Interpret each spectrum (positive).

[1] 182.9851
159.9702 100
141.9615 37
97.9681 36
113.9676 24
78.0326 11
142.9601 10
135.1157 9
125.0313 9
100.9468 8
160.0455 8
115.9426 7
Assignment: Likely inorganic or metal-containing ion. Confidence 0.80. RT = 2.8 min

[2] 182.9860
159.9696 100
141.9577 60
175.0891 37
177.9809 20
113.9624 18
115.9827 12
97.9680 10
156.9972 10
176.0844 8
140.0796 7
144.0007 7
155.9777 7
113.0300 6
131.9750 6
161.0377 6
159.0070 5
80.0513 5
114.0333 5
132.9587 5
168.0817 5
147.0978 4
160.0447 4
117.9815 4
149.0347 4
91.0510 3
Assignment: Likely inorganic or metal-containing ion. Confidence 0.80. RT = 2.1 min

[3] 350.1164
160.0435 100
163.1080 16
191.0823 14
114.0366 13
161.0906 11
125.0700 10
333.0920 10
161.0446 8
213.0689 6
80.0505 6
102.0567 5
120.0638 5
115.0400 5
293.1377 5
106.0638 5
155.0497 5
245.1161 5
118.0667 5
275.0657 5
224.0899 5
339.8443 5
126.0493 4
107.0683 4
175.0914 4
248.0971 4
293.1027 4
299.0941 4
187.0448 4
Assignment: [M+H]+ of C16H19N3O4S; a weak lead is Ampicillin, CC1(C)SC2C(NC(=O)C(N)c3ccccc3)C(=O)N2C1C(=O)O or something close to it. Likely class: Lactams. Confidence 0.62. RT = 2.9 min.
Candidates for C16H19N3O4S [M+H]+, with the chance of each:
  62% Ampicillin, CC1(C)SC2C(NC(=O)C(N)c3ccccc3)C(=O)N2C1C(=O)O
  38% none of these
Assigned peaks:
  80.0505 = C5H6N+
  106.0638 = C7H8N+
  114.0366 = C5H8NS+
  120.0638 = C4H10NO3+
  125.0700 = C6H9N2O+
  160.0435 = C6H10NO2S+
  161.0906 = C6H13N2O3+
  163.1080 = C6H15N2O3+
  175.0914 = C7H15N2OS+
  191.0823 = C10H11N2O2+
  213.0689 = C9H13N2O2S+
  224.0899 = C11H14NO4+
  245.1161 = C15H17O3+
  333.0920 = C16H17N2O4S+

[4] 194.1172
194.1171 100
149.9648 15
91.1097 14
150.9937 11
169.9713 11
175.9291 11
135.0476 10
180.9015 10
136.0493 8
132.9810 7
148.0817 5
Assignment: Composition C11H16NO2+; not identified further. This scan alone may not settle the call. RT = 2.4 min

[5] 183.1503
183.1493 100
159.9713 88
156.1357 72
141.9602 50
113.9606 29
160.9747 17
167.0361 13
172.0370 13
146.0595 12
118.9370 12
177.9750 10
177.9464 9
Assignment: Composition C10H19N2O+; not identified further. This scan alone may not settle the call. Much of the strong signal is not assigned to this ion. RT = 3.4 min

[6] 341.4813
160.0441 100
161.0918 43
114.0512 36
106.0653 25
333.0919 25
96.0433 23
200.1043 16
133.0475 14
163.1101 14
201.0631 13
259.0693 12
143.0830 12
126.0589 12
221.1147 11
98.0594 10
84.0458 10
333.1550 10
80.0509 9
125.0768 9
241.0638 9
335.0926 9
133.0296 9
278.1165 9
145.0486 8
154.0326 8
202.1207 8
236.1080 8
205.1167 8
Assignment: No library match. Formula: undetermined. Fragments with one fitting formula: 106.0653 C7H8N+, 84.0458 C4H6NO+, 80.0509 C5H6N+. RT = 2.9 min

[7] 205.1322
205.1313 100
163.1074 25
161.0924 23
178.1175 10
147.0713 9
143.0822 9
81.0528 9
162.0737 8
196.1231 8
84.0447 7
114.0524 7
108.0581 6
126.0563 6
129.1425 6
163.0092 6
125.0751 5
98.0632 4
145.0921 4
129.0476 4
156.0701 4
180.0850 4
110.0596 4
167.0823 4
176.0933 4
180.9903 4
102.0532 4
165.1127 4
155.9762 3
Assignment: Composition C10H18N2NaO+; not identified further. This scan alone may not settle the call. RT = 3.4 min

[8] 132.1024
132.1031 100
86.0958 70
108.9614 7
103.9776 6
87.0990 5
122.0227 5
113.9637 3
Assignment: [M+H]+ of C6H13NO2; a weak lead is Leucine, CC(C)CC(N)C(=O)O or something close to it. Likely class: Carboxylic acids and derivatives. Confidence 0.60. RT = 3.2 min.
Candidates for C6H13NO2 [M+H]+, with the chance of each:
  60% Leucine, CC(C)CC(N)C(=O)O
  7% Isoleucine, CCC(C)C(N)C(=O)O
  33% none of these
Assigned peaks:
  86.0958 = C5H12N+
  132.1031 = C6H14NO2+ precursor

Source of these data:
Acquired on: maXis
Sample: run type: blank
Data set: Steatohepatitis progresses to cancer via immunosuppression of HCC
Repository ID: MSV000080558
